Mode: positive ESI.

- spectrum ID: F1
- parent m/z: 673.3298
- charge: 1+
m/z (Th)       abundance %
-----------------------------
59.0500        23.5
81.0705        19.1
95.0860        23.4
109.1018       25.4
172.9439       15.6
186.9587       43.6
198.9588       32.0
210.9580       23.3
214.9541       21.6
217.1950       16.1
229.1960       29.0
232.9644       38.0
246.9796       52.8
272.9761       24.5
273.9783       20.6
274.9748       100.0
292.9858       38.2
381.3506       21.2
Small ions: 109.1018 C8H13+, 95.0860 C7H11+, 81.0705 C6H9+. Eluted at 2591 s.

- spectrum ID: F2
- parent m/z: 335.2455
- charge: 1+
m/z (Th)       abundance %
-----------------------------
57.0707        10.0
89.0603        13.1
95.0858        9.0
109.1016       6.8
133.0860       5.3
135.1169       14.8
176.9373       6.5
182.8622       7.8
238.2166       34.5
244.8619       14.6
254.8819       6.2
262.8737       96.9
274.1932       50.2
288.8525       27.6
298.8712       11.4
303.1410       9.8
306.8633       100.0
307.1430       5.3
Small ions: 135.1169 C10H15+, 133.0860 C6H13O3+, 109.1016 C8H13+, 95.0858 C7H11+, 89.0603 C4H9O2+. Eluted at 2590 s.

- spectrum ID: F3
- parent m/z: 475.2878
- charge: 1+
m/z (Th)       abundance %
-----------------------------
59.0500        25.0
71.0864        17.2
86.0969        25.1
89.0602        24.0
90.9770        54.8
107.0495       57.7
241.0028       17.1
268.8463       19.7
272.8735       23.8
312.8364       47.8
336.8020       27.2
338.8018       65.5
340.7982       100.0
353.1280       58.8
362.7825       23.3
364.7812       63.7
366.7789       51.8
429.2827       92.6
Precursor loses CH2O2 to 429.2827. Small ions: 107.0495 C7H7O+, 89.0602 C4H9O2+, 86.0969 C5H12N+. Eluted at 2589 s.

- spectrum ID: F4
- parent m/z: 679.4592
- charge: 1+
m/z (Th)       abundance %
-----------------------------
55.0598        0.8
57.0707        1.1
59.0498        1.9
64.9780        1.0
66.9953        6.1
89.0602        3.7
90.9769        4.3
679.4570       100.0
Small ions: 89.0602 C4H9O2+, 59.0498 C3H7O+. Eluted at 2583 s.

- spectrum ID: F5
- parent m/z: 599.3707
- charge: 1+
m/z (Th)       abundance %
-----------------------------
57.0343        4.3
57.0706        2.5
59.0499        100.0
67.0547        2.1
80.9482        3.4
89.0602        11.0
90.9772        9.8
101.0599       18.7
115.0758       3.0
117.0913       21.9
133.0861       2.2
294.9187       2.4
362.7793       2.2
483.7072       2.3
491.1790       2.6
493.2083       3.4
Likely formula C34H56O6 ([M+K]+, ion C34H56KO6+). Likely class: Steroids and steroid derivatives. Another ion of the same compound would help confirm this. Eluted at 2592 s.
Peak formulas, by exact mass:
m/z 57.0343 C3H5O+
m/z 59.0499 C3H7O+
m/z 101.0599 C5H9O2+
m/z 117.0913 C6H13O2+

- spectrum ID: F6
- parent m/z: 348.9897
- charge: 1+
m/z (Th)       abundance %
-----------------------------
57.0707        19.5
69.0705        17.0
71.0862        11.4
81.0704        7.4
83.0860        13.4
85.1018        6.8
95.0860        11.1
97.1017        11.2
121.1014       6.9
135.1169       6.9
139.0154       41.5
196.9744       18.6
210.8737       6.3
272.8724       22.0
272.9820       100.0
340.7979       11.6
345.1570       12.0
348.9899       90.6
The ion is C9H18Cl3NaO4P+. Eluted at 2592 s.

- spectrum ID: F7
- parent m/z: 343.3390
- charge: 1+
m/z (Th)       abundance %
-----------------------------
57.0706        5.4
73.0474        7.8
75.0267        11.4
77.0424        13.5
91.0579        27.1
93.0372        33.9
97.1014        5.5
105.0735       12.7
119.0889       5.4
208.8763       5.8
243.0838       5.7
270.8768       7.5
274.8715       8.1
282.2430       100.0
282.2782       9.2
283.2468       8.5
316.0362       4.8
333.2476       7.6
Small ions: 97.1014 C7H13+, 57.0706 C4H9+. Eluted at 2590 s.

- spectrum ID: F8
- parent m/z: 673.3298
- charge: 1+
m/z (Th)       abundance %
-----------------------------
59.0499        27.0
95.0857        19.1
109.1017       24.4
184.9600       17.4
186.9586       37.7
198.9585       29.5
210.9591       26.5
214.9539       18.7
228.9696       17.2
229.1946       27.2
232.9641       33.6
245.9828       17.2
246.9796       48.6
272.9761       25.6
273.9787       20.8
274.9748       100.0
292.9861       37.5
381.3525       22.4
Small ions: 109.1017 C8H13+, 95.0857 C7H11+, 59.0499 C3H7O+. Eluted at 2585 s.

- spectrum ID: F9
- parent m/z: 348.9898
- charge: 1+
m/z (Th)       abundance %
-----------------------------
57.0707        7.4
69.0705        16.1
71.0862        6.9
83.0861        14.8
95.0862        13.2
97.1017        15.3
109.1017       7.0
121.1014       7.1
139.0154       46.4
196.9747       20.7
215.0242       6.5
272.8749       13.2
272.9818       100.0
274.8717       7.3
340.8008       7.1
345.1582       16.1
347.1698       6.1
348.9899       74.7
The ion is C9H18Cl3NaO4P+. Eluted at 2584 s.

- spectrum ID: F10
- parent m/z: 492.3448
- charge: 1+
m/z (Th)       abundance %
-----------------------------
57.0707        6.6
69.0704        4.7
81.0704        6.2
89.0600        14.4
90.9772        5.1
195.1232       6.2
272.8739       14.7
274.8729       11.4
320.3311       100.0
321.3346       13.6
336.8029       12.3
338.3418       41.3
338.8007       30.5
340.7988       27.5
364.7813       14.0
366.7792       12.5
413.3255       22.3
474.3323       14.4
Tentative composition C25H51NO6P+. Another ion of the same compound would help confirm this. Eluted at 2589 s.

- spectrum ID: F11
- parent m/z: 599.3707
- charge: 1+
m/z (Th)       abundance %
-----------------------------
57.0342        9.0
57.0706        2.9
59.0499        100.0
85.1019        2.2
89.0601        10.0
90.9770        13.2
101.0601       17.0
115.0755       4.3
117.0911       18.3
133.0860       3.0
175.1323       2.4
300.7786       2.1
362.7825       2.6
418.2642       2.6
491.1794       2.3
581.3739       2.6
Likely formula C34H56O6 ([M+K]+, ion C34H56KO6+). Another ion of the same compound would help confirm this. Eluted at 2583 s.
Peak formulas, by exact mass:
m/z 57.0342 C3H5O+
m/z 59.0499 C3H7O+
m/z 101.0601 C5H9O2+
m/z 115.0755 C6H11O2+
m/z 117.0911 C6H13O2+

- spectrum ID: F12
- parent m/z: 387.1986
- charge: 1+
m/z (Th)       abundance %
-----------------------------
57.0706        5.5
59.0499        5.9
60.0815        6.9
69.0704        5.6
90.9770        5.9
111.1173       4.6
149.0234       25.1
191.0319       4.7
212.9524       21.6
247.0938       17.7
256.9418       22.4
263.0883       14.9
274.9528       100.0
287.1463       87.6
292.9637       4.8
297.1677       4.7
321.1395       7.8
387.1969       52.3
Small ions: 149.0234 C8H5O3+, 69.0704 C5H9+, 60.0815 C3H10N+, 59.0499 C3H7O+, 57.0706 C4H9+. Eluted at 2581 s.

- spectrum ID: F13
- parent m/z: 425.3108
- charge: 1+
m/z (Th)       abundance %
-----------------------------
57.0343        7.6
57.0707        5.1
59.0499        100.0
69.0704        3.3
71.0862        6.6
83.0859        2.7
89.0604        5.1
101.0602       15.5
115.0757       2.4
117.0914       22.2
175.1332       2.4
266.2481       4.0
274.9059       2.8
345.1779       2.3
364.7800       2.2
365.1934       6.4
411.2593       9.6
[M+H]+ of C21H44O8; probably PPG (7), CC(O)COC(C)COC(C)COC(C)COC(C)COC(C)COC(C)CO or a near isomer. Likely class: Organooxygen compounds. Eluted at 2589 s.
Peak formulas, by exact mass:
m/z 57.0343 C3H5O+
m/z 57.0707 C4H9+
m/z 59.0499 C3H7O+
m/z 71.0862 C5H11+
m/z 89.0604 C4H9O2+
m/z 101.0602 C5H9O2+
m/z 117.0914 C6H13O2+
Ranked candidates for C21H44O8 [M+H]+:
0.33 PPG (7), CC(O)COC(C)COC(C)COC(C)COC(C)COC(C)COC(C)CO
0.06 CC(O)COCC(C)OCC(C)OCC(C)OCC(C)OCC(C)OCC(C)O
0.61 not listed

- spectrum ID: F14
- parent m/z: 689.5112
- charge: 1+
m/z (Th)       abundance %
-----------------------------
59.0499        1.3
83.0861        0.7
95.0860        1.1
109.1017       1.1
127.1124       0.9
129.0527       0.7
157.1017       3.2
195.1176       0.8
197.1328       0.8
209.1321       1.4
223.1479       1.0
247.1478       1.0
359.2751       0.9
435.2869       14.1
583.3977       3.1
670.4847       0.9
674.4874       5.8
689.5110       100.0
Small ions: 157.1017 C12H13+, 127.1124 C8H15O+, 109.1017 C8H13+, 95.0860 C7H11+, 83.0861 C6H11+. Eluted at 2585 s.

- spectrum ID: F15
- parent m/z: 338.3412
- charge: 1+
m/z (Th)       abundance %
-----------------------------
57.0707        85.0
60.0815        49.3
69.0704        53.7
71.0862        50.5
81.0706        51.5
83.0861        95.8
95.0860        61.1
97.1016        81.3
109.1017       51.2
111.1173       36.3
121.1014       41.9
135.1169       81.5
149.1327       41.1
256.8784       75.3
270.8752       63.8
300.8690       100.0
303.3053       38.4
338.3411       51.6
The ion is C22H44NO+. Eluted at 2581 s.
Peak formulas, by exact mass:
m/z 57.0707 C4H9+
m/z 60.0815 C3H10N+
m/z 69.0704 C5H9+
m/z 71.0862 C5H11+
m/z 81.0706 C6H9+
m/z 83.0861 C6H11+
m/z 95.0860 C7H11+
m/z 97.1016 C7H13+
m/z 109.1017 C8H13+
m/z 111.1173 C8H15+
m/z 121.1014 C9H13+
m/z 135.1169 C10H15+
m/z 149.1327 C11H17+
m/z 303.3053 C22H39+ (H2O + NH3 lost)
m/z 338.3411 C22H44NO+ precursor

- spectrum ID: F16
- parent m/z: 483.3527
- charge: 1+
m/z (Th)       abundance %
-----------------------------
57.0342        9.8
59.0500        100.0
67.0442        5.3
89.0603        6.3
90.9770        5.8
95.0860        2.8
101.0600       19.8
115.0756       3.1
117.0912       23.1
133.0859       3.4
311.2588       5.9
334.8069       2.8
[M+H]+ of C24H50O9; probably PPG (8), CC(O)COC(C)COC(C)COC(C)COC(C)COC(C)COC(C)COC(C)CO or a near isomer. Likely class: Organooxygen compounds. Eluted at 2591 s.
Peak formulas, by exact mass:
m/z 57.0342 C3H5O+
m/z 59.0500 C3H7O+
m/z 89.0603 C4H9O2+
m/z 101.0600 C5H9O2+
m/z 117.0912 C6H13O2+
Ranked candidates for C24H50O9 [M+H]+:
0.23 PPG (8), CC(O)COC(C)COC(C)COC(C)COC(C)COC(C)COC(C)COC(C)CO
0.13 CC(O)COC(C)COC(C)COC(C)COCC(C)OCC(C)OCC(C)OCC(C)O
0.64 not listed

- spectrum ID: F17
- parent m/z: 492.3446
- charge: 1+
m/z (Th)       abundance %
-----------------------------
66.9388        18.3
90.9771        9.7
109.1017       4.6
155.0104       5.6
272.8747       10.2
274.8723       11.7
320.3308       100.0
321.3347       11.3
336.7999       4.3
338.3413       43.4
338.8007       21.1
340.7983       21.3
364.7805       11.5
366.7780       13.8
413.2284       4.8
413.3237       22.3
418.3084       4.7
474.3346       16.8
Tentative composition C25H51NO6P+. This scan alone may not settle the call. Eluted at 2584 s.

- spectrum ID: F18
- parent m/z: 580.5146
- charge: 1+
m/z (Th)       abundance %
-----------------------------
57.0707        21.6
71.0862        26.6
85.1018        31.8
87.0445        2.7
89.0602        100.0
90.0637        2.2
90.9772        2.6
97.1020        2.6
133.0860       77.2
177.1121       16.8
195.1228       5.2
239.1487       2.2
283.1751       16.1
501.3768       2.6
Likely formula C32H66O7 ([M+NH4]+, ion C32H70NO7+). Likely class: Organooxygen compounds. Eluted at 2592 s.
Peak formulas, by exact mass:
m/z 57.0707 C4H9+
m/z 71.0862 C5H11+
m/z 85.1018 C6H13+
m/z 195.1228 C8H19O5+
m/z 283.1751 C12H27O7+
Ranked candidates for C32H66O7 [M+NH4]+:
0.10 CCCCCCCCCCOCCOCCOCCOCCOCCOCCOCCCCCCCCCC
0.10 CCCCCCCCCCCCCCCCCCCCOCCOCCOCCOCCOCCOCCO (in silico)
0.80 not listed

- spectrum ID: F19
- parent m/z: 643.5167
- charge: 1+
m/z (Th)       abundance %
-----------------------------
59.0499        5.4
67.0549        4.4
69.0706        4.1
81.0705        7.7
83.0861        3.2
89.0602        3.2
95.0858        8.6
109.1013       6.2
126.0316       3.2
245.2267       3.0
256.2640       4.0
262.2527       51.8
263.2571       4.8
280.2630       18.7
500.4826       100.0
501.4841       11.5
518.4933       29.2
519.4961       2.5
Tentatively CCCCCCCCCC=CCCC=CC(O)C(COP(=O)(O)CCN)NC(=O)CCCCCCCCCCCCCCC or a related isomer (C36H71N2O5P, [M+H]+). Likely class: Sphingolipids. Eluted at 2587 s.
Peak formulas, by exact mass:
m/z 59.0499 C3H7O+
m/z 67.0549 C5H7+
m/z 69.0706 C5H9+
m/z 81.0705 C6H9+
m/z 95.0858 C7H11+
m/z 109.1013 C8H13+
m/z 500.4826 C34H62NO+
m/z 518.4933 C34H64NO2+
Ranked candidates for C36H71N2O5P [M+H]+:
0.38 CCCCCCCCCC=CCCC=CC(O)C(COP(=O)(O)CCN)NC(=O)CCCCCCCCCCCCCCC
0.62 not listed

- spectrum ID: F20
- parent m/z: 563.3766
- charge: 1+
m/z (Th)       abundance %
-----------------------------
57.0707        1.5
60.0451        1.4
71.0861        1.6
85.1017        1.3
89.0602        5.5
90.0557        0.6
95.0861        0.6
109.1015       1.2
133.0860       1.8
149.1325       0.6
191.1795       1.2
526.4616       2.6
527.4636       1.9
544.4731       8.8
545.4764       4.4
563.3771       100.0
The ion is C27H56NaO10+. Another ion of the same compound would help confirm this. Eluted at 2591 s.

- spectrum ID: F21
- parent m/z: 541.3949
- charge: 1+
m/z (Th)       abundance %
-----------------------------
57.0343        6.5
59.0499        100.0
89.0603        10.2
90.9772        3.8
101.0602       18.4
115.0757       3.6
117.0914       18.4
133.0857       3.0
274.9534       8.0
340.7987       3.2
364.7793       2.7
[M+H]+ of C27H56O10; best candidate, uncertain: PPG (9), CC(O)COC(C)COC(C)COC(C)COC(C)COC(C)COC(C)COC(C)COC(C)CO. Likely class: Organooxygen compounds. Eluted at 2585 s.
Peak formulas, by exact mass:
m/z 57.0343 C3H5O+
m/z 59.0499 C3H7O+
m/z 89.0603 C4H9O2+
m/z 101.0602 C5H9O2+
m/z 117.0914 C6H13O2+
Ranked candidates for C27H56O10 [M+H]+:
0.63 PPG (9), CC(O)COC(C)COC(C)COC(C)COC(C)COC(C)COC(C)COC(C)COC(C)CO
0.37 not listed

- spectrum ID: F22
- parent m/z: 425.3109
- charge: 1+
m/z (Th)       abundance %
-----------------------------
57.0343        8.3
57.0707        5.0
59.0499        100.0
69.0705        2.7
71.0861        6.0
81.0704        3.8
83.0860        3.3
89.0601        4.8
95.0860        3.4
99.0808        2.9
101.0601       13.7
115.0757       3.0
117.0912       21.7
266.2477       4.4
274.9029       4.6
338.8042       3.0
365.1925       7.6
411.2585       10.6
[M+H]+ of C21H44O8; probably PPG (7), CC(O)COC(C)COC(C)COC(C)COC(C)COC(C)COC(C)CO or a near isomer. Likely class: Organooxygen compounds. Eluted at 2584 s.
Peak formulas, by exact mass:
m/z 57.0343 C3H5O+
m/z 57.0707 C4H9+
m/z 59.0499 C3H7O+
m/z 71.0861 C5H11+
m/z 89.0601 C4H9O2+
m/z 101.0601 C5H9O2+
m/z 117.0912 C6H13O2+
Ranked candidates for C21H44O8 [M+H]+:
0.33 PPG (7), CC(O)COC(C)COC(C)COC(C)COC(C)COC(C)COC(C)CO
0.06 CC(O)COCC(C)OCC(C)OCC(C)OCC(C)OCC(C)OCC(C)O
0.61 not listed

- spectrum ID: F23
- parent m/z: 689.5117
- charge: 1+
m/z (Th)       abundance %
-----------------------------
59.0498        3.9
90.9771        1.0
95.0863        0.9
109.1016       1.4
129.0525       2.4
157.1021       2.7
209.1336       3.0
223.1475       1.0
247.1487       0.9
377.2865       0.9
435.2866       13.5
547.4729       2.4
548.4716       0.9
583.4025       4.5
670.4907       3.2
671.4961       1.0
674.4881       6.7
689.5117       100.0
Small ions: 157.1021 C12H13+, 109.1016 C8H13+, 95.0863 C7H11+, 59.0498 C3H7O+. Eluted at 2590 s.

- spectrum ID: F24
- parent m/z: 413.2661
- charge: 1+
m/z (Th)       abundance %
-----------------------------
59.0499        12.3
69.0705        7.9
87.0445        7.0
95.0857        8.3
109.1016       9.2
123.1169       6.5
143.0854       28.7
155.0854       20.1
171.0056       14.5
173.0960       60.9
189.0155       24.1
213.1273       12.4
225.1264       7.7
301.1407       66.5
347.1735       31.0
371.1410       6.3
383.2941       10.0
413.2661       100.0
Likely formula C24H38O4 ([M+Na]+, ion C24H38NaO4+). Likely class: Benzene and substituted derivatives. Eluted at 2583 s.
Peak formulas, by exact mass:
m/z 59.0499 C3H7O+
m/z 69.0705 C5H9+
m/z 87.0445 C4H7O2+
m/z 95.0857 C7H11+
m/z 109.1016 C8H13+
m/z 123.1169 C9H15+
m/z 143.0854 C11H11+
m/z 155.0854 C12H11+
m/z 173.0960 C12H13O+
m/z 189.0155 C8H6NaO4+
m/z 213.1273 C15H17O+
m/z 225.1264 C14H18NaO+
m/z 413.2661 C24H38NaO4+ precursor
Ranked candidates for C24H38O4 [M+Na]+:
0.15 Diisooctyl phthalate, CC(C)CCCCCOC(=O)c1ccccc1C(=O)OCCCCCC(C)C
0.11 Dioctyl Phthalate, CCCCCCCCOC(=O)c1ccccc1C(=O)OCCCCCCCC
0.74 not listed

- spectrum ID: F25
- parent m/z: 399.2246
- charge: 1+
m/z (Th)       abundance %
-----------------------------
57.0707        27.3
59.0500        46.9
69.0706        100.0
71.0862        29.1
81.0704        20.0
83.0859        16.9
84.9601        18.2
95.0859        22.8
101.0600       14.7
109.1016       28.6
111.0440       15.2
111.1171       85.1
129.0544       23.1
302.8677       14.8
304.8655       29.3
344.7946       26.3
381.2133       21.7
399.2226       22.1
Small ions: 111.1171 C8H15+, 111.0440 C6H7O2+, 109.1016 C8H13+, 101.0600 C5H9O2+, 95.0859 C7H11+, 83.0859 C6H11+, 81.0704 C6H9+, 71.0862 C5H11+, 69.0706 C5H9+. Eluted at 2586 s.

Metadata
Species: Bathymodiolus childressi
Acquired on: Q Exactive
Preparation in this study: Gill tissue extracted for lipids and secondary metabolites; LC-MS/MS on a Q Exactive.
Run details: material: gill tissue
Dataset: Bathymodiolus comp
